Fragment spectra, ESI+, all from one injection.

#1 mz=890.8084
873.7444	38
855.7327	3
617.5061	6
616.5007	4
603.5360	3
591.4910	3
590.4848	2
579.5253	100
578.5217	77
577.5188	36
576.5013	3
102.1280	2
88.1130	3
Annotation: The ion is C56H106NO6+. The selected precursor is its M+2 isotope peak. Retention time: 594 s.

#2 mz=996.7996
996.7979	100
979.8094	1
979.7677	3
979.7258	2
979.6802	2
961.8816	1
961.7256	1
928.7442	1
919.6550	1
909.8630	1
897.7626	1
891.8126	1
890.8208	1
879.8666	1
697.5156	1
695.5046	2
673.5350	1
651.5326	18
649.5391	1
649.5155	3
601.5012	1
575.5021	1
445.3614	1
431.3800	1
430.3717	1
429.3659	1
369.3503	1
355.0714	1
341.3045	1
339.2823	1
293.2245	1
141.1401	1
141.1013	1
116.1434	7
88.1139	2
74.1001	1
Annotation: Tentative composition C65H106NO6+. Retention time: 607 s.
Assigned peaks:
  996.7979 precursor
  928.7442 C60H98NO6+ loss of C5H8
  697.5156 C47H69O4+
  695.5046 C47H67O4+
  651.5326 C43H71O4+
  649.5155 C43H69O4+
  575.5021 C37H67O4+
  369.3503 C27H45+

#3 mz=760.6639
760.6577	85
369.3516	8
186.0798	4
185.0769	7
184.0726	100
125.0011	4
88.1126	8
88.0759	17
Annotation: Low-mass fragments fit 88.1126 C5H14N+, 88.0759 C4H10NO+. Retention time: 628 s.

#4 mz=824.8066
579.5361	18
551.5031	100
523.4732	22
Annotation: Tentative composition C52H106NO5+. Much of the strong signal is not assigned to this ion. Retention time: 629 s.

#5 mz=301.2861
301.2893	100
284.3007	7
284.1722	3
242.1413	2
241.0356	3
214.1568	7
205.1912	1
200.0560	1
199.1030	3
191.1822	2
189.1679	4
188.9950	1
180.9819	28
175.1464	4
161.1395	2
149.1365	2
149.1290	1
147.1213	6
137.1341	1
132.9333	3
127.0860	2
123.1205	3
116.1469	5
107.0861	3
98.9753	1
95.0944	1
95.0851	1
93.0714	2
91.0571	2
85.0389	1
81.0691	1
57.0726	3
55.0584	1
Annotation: Unknown. Retention time: 636 s.

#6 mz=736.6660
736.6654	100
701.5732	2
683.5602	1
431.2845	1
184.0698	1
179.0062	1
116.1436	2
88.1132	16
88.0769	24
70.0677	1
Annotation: Low-mass fragments fit 116.1436 C7H18N+, 88.1132 C5H14N+. Retention time: 636 s.

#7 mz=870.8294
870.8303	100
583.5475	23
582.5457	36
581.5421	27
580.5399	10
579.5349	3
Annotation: Tentative composition C57H108NO4+. This ion alone may not settle the call. Retention time: 650 s.
Assigned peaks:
  870.8303 precursor
  583.5475 C40H71O2+
  582.5457 C36H72NO4+
  579.5349 C37H71O4+

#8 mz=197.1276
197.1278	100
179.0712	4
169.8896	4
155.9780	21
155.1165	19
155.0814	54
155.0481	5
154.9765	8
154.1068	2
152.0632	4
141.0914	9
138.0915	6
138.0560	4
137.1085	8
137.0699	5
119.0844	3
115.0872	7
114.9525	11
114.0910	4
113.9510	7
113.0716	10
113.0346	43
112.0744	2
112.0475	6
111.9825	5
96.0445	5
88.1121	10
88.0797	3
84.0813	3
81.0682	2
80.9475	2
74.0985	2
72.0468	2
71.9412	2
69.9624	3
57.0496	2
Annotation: Likely formula C10H16N2O2 ([M+H]+, ion C10H17N2O2+). A better scan would help confirm this. Retention time: 677 s.
Assigned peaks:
  197.1278 precursor
  155.0814 C7H11N2O2+ loss of C3H6
  141.0914 C8H13O2+ loss of C2H4N2
  138.0915 C8H12NO+ loss of C2H5NO
  138.0560 C7H8NO2+ loss of C3H9N
  137.1085 C8H13N2+ loss of C2H4O2
  137.0699 C7H9N2O+ loss of C3H8O
  115.0872 C5H11N2O+ loss of C5H6O
  114.0910 C6H12NO+ loss of C4H5NO
  113.0716 C5H9N2O+ loss of C5H8O
  113.0346 C4H5N2O2+ loss of C6H12
  96.0445 C5H6NO+
  88.1121 C5H14N+
  84.0813 C5H10N+

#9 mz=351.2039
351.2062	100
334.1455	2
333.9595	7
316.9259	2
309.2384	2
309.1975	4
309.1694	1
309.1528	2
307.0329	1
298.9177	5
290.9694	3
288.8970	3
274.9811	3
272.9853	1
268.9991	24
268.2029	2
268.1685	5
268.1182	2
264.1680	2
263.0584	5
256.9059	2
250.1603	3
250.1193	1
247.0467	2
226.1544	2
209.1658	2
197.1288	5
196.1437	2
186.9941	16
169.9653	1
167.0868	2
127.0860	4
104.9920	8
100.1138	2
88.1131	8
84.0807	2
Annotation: Low-mass fragments fit 88.1131 C5H14N+, 84.0807 C5H10N+. Retention time: 747 s.

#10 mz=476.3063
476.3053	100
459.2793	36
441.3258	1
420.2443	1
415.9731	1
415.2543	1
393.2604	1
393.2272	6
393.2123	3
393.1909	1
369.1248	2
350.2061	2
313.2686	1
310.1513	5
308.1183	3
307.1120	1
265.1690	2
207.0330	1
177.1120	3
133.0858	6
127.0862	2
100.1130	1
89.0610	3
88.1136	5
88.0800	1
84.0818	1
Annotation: Mass differences fit NH3 to 459.2793. Retention time: 752 s.

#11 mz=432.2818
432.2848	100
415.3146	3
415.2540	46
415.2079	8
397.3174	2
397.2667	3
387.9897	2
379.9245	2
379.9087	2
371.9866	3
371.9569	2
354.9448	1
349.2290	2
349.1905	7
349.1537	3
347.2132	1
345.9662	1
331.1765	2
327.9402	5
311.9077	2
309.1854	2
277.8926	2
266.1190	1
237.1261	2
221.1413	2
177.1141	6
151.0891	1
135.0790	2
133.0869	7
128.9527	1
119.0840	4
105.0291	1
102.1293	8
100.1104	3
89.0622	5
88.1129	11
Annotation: Mass differences fit NH3 to 415.2540. Low-mass fragments fit 133.0869 C6H13O3+, 88.1129 C5H14N+. Retention time: 768 s.

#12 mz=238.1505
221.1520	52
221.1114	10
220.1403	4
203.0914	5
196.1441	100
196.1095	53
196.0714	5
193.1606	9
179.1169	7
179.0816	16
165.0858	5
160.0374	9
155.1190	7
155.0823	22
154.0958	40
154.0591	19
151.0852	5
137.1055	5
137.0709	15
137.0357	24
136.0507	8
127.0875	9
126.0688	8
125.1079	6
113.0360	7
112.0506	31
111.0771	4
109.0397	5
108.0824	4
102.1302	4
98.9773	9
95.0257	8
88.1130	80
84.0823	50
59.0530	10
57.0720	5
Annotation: Not annotated. Retention time: 793 s.

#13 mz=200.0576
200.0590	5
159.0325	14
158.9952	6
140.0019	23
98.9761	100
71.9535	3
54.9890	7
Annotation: Probably not a sample metabolite as such: calcium adduct ion, CaC7H14NO3+. Retention time: 825 s.

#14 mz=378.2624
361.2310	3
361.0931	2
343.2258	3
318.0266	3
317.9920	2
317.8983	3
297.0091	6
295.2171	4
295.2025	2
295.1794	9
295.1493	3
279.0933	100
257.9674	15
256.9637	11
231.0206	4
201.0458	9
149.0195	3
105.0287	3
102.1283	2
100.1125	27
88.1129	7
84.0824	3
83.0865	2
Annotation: Low-mass fragments fit 100.1125 C6H14N+, 88.1129 C5H14N+. Retention time: 855 s.

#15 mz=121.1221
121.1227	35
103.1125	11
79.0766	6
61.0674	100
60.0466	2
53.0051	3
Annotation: Tentative composition C6H17O2+. Much of the strong signal is not assigned to this ion. Retention time: 869 s.

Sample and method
Run type: pooled QC
Method: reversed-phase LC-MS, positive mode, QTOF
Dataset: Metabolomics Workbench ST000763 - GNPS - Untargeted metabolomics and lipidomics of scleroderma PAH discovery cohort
